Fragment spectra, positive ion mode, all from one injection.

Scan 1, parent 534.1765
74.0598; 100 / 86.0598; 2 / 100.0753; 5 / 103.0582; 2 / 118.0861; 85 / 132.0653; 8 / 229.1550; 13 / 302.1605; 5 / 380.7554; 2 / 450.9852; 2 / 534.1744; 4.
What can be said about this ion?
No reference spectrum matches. No confident formula. Fragments with one fitting formula: 132.0653 C5H10NO3+, 118.0861 C5H12NO2+, 74.0598 C3H8NO+. tR 5.9 min.

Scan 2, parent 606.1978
82.0698; 5 / 84.0807; 8 "C5H10N+" / 86.0598; 8 "C4H8NO+" / 98.0958; 6 "C6H12N+" / 112.0756; 59 "C6H10NO+" / 118.0861; 73 "C5H12NO2+" / 119.0895; 5 / 128.1068; 33 "C7H14NO+" / 132.0657; 10 "C5H10NO3+" / 138.0922; 8 / 156.1018; 100 "C8H14NO2+" / 327.2135; 8 / 330.2618; 5 / 364.2934; 5 / 588.1885; 27 "C30H30ClF3N3O4+".
What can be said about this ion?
Tentative composition C30H32ClF3N3O5+. Confidence 0.53. tR 5.9 min.
Structure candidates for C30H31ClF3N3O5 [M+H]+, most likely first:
  COc1ccccc1N(C)C(=O)c1cc(-c2cnc(C(F)(F)F)cc2C)c(Cl)cc1OCCCN1CCCC1C(=O)O (0.35)
  not listed (0.65)

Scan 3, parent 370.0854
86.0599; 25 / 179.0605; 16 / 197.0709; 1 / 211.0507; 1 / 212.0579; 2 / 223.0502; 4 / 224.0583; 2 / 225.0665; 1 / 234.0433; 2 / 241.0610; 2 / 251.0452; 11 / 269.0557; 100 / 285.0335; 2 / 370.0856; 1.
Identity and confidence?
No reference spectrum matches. Candidate ion formulas, none certain: C18H16N3O4S+ (score 0.42, explains 96%). Fragments with one fitting formula: 86.0599 C4H8NO+. tR 5.9 min.

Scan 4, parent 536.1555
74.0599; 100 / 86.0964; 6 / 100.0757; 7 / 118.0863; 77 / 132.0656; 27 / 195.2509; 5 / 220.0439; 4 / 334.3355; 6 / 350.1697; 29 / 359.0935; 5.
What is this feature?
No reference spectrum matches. No confident formula. Fragments with one fitting formula: 132.0656 C5H10NO3+, 118.0863 C5H12NO2+, 100.0757 C5H10NO+, 86.0964 C5H12N+, 74.0599 C3H8NO+. tR 6.0 min.

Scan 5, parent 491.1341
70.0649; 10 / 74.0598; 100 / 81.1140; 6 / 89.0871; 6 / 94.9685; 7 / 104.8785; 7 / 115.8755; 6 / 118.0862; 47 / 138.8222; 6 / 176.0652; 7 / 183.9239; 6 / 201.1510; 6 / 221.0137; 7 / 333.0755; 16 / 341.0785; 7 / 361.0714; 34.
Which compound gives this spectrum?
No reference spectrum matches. No confident formula. Fragments with one fitting formula: 118.0862 C5H12NO2+, 74.0598 C3H8NO+, 70.0649 C4H8N+. tR 6.0 min.

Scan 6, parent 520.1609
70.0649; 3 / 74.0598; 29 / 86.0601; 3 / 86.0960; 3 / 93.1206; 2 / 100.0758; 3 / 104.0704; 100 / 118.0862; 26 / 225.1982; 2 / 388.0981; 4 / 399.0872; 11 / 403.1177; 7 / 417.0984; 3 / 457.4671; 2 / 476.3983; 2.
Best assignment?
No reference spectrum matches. Candidate ion formulas, none certain: C28H26NO9+ (score 0.87, explains 87%). Under C28H26NO9+: main product ions: 403.1177 C24H19O6+, 399.0872 C24H15O6+, 118.0862 C5H12NO2+, 104.0704 C4H10NO2+, 74.0598 C3H8NO+. tR 6.0 min.

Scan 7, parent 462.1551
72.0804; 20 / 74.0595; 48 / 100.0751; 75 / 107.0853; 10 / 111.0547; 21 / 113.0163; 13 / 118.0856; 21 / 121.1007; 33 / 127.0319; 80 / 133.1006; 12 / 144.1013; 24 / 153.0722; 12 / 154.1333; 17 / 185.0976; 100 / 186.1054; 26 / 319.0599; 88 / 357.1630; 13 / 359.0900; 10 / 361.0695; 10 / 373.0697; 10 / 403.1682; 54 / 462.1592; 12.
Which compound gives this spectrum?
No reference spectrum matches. No confident formula. Fragments with one fitting formula: 133.1006 C10H13+, 121.1007 C9H13+, 107.0853 C8H11+, 74.0595 C3H8NO+, 72.0804 C4H10N+. tR 6.0 min.

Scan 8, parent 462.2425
72.0803; 7 "C4H10N+" / 74.0596; 19 "C3H8NO+" / 100.0752; 21 "C5H10NO+" / 107.0852; 7 "C8H11+" / 111.0549; 11 "C5H7N2O+" / 113.0163; 8 "C4H5N2S+" / 118.0857; 11 "C5H12NO2+" / 121.1007; 15 "C9H13+" / 127.0320; 40 "C5H7N2S+" / 129.0480; 3 "C5H9N2S+" / 144.1021; 5 "C7H14NO2+" / 147.1167; 4 "C11H15+" / 153.0732; 6 "C9H13S+" / 154.1334; 9 "C8H16N3+" / 159.1161; 5 "C12H15+" / 181.0786; 3 "C9H13N2S+" / 185.0978; 48 / 186.1059; 13 "C8H16N3S+" / 319.0603; 23 / 357.1629; 8 "C20H25N2O2S+" / 403.1692; 31 "C21H27N2O4S+" / 462.2422; 100 "C24H36N3O4S+ precursor".
Best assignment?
Tentative composition C24H36N3O4S+. Confidence 0.63. tR 6.0 min.

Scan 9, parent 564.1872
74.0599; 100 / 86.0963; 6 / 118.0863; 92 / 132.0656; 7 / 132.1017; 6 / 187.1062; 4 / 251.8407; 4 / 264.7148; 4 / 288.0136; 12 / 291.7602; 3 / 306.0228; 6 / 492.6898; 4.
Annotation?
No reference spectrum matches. Candidate ion formulas, none certain: C30H30NO10+ (score 0.81, explains 71%). Under C30H30NO10+: fragments: 132.1017 C6H14NO2+, 132.0656 C5H10NO3+, 118.0863 C5H12NO2+, 86.0963 C5H12N+, 74.0599 C3H8NO+. tR 6.0 min.

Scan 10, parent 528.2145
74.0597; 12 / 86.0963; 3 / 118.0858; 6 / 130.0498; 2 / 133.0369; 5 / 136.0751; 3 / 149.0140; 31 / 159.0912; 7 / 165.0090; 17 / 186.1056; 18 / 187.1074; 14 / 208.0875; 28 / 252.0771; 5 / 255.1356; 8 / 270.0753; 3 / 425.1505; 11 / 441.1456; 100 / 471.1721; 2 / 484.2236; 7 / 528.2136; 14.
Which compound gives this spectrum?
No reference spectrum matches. Candidate ion formulas, none certain: C25H35N3NaO6S+ (score 0.20, explains 98%). Fragments with one fitting formula: 159.0912 C10H11N2+, 118.0858 C5H12NO2+, 74.0597 C3H8NO+. tR 6.0 min.

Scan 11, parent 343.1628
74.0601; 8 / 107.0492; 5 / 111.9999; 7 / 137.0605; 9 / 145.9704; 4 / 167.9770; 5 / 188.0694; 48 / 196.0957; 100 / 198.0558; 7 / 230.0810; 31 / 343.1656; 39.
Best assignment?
Ion formula C17H24N2NaO4+; adduct and structure open. This ion alone may not settle the call. tR 6.0 min.

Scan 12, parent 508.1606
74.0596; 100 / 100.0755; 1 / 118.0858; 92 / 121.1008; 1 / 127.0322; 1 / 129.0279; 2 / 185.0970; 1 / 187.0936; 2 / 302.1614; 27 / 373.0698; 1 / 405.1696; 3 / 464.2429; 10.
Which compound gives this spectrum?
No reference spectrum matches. No confident formula. Fragments with one fitting formula: 118.0858 C5H12NO2+, 74.0596 C3H8NO+. tR 6.0 min.

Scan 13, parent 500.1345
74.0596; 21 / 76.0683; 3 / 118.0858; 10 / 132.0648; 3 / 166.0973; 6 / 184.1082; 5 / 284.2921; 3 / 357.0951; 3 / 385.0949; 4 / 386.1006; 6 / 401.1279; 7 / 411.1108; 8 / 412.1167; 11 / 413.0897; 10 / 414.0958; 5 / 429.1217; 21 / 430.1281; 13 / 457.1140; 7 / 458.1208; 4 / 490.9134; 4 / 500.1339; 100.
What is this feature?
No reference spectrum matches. No confident formula. Fragments with one fitting formula: 166.0973 C8H12N3O+, 118.0858 C5H12NO2+, 74.0596 C3H8NO+. tR 6.0 min.

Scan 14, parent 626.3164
86.0961; 7 "C5H12N+" / 105.1327; 5 / 118.0861; 37 "C5H12NO2+" / 121.8413; 6 / 132.0651; 6 "C5H10NO3+" / 197.1170; 6 "C11H17O3+" / 283.1438; 5 "C17H19N2O2+" / 329.1464; 8 / 370.1748; 19 / 398.1697; 13 / 407.3629; 6 / 416.1805; 30 / 483.2246; 14 / 495.2227; 9 / 513.2330; 94 / 603.5513; 6 / 626.3177; 100 "C30H45N5NaO8+ precursor".
Identity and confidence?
Tentative composition C30H45N5NaO8+. Confidence 0.64. tR 6.0 min.

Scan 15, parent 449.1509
74.0598; 7 "C3H8NO+" / 79.0541; 12 "C6H7+" / 81.0697; 87 "C6H9+" / 86.0967; 3 / 100.0579; 3 / 109.0648; 100 "C7H9O+" / 114.0373; 20 / 115.9653; 3 / 118.0864; 4 "C5H12NO2+" / 192.0424; 4 / 241.0499; 3 / 264.0640; 7 / 323.0838; 13 "C17H19Cl2NO+•" / 341.0940; 10.
What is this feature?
Tentative composition C22H27Cl2N4O2+. Confidence 0.64. tR 6.1 min.

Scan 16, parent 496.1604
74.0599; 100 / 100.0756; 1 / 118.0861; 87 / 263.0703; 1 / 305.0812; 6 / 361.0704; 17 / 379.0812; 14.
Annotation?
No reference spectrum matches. Candidate ion formulas, none certain: C26H26NO9+ (score 0.88, explains 100%). Under C26H26NO9+: fragment formulas: 379.0812 C21H15O7+, 361.0704 C21H13O6+, 305.0812 C19H13O4+, 118.0861 C5H12NO2+, 74.0599 C3H8NO+. tR 6.1 min.

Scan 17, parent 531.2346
74.0599; 30 "C3H8NO+" / 118.0861; 21 "C5H12NO2+" / 124.0054; 6 / 132.0651; 6 "C5H10NO3+" / 188.9635; 5 / 224.2841; 5 / 237.0665; 21 "C14H9N2O2+" / 322.8245; 6 / 333.1606; 100 "C21H21N2O2+" / 351.1719; 23 / 369.1805; 19 "C21H25N2O4+".
What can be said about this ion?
Tentative composition C27H35N2O9+. Confidence 0.73. tR 6.1 min.

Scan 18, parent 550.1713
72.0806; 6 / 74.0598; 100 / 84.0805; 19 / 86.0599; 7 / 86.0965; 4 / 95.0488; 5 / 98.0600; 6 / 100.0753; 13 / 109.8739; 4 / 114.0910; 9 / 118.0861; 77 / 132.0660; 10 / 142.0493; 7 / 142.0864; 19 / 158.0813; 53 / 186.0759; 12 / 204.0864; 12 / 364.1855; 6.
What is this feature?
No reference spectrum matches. Candidate ion formulas, none certain: C29H28NO10+ (score 0.86, explains 90%). Under C29H28NO10+: peaks explained: 204.0864 C8H14NO5+, 186.0759 C8H12NO4+, 158.0813 C7H12NO3+, 142.0864 C7H12NO2+, 142.0493 C6H8NO3+, 132.0660 C5H10NO3+, 118.0861 C5H12NO2+, 114.0910 C6H12NO+, 100.0753 C5H10NO+, 98.0600 C5H8NO+, 95.0488 C6H7O+, 86.0965 C5H12N+, 86.0599 C4H8NO+, 84.0805 C5H10N+, 74.0598 C3H8NO+, 72.0806 C4H10N+. tR 6.1 min.

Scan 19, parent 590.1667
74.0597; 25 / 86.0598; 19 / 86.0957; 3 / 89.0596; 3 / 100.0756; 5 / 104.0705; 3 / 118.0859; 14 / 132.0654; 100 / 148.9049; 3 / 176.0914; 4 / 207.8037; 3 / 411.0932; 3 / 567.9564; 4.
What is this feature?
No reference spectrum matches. Candidate ion formulas, none certain: C31H28NO11+ (score 0.64, explains 82%). Under C31H28NO11+: main product ions: 132.0654 C5H10NO3+, 118.0859 C5H12NO2+, 100.0756 C5H10NO+, 86.0598 C4H8NO+, 74.0597 C3H8NO+. tR 6.1 min.

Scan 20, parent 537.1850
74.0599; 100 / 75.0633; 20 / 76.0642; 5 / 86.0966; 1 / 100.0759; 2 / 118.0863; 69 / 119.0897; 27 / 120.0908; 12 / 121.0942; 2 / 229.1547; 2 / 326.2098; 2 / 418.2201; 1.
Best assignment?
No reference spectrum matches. Candidate ion formulas, none certain: C26H30N2NaO9+ (score 0.44, explains 62%). Fragments with one fitting formula: 118.0863 C5H12NO2+, 74.0599 C3H8NO+. tR 6.1 min.

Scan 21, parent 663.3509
100.0754; 6 "C5H10NO+" / 118.0864; 15 "C5H12NO2+" / 132.0652; 13 "C5H10NO3+" / 159.0917; 90 "C10H11N2+" / 170.0600; 10 "C11H8NO+" / 176.9624; 4 / 187.1493; 4 / 221.1285; 23 "C12H17N2O2+" / 229.1552; 100 "C11H21N2O3+" / 249.1237; 9 "C13H17N2O3+" / 326.7095; 4 / 397.2256; 5 / 398.2090; 6 / 415.2352; 15 / 435.2048; 6.
Best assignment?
Ion C35H47N6O7+, likely [M+H]+ of C35H46N6O7; structure open. Confidence 0.78. tR 6.1 min.
Structure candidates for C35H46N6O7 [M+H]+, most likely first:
  CCC(C)C(NC(=O)C1CCCN1C(=O)C(Cc1c[nH]c2ccccc12)NC(=O)C(Cc1ccccc1)NC(=O)C(N)C(C)O)C(=O)O (in silico) (0.14)
  not listed (0.86)

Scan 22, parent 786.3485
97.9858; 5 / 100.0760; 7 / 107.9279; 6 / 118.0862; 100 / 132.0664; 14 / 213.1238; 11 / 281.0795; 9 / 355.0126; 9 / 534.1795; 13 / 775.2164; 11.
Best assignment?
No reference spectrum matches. No confident formula. Fragments with one fitting formula: 118.0862 C5H12NO2+, 100.0760 C5H10NO+. tR 6.1 min.

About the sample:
Sample origin: Amycolatopsis japonicum
MS platform: Orbitrap ID-X
Preparation in this study: Agar plate cultures sampled spatially; non-targeted LC-MS/MS on Orbitrap ID-X.
Study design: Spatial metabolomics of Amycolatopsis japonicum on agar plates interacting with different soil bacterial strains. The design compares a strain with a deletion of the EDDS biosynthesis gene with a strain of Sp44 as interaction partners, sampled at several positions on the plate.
Setting: agar plate
Genotype: EDDS gene deletion mutant
Data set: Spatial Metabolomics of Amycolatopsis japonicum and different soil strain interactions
